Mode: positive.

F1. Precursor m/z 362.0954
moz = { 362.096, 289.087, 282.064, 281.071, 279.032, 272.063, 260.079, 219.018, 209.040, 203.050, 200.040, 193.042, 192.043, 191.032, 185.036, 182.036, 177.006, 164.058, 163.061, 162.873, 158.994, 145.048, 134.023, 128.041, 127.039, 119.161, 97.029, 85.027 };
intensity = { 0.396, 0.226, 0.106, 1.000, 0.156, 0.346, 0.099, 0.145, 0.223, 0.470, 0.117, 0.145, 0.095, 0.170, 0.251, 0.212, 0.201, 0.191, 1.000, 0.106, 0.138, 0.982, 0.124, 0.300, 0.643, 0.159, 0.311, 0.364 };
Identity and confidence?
Losses from the precursor: C6H10O5 to 200.040. Eluted at 0.3 min.

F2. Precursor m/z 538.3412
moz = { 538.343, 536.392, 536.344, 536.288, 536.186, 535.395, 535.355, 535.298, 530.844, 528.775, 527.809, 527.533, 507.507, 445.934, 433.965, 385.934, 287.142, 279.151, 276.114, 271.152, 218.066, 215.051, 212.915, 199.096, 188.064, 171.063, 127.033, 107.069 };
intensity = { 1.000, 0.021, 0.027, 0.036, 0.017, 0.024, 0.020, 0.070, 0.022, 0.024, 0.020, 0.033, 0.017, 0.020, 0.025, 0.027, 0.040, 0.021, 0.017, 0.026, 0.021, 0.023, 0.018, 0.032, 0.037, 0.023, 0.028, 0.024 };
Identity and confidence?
Low-mass fragments fit 107.069 C4H11O3+. Eluted at 8.4 min.

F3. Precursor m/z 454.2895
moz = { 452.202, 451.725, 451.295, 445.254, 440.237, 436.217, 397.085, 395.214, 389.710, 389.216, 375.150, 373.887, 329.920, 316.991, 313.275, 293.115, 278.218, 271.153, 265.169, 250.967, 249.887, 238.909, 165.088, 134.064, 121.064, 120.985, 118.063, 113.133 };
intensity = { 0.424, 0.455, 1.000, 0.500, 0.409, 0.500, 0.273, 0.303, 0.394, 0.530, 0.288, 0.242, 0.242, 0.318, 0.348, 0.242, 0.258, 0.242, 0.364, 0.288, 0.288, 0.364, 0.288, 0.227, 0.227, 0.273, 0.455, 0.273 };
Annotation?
Losses from the precursor: C3H9N to 395.214. Low-mass fragments fit 113.133 C8H17+. Eluted at 8.6 min.

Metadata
Source: Citrus sinensis
Mass spectrometer: maXis 4G
Extract: ethanol (100%)
Material: leaf
Title: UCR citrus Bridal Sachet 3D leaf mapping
Keywords: citrus, orange, HLB, greening, leaf
